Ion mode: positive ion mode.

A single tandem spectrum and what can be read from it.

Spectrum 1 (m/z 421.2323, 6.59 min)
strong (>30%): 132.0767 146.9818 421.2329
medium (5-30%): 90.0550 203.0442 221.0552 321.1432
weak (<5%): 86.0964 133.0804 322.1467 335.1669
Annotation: Ion formula C18H39NaO7P+; adduct and structure open.
Annotated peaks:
146.9818 C2H5NaO4P+
203.0442 C6H13NaO4P+
221.0552 C6H15NaO5P+
321.1432 C12H27NaO6P+
421.2329 precursor
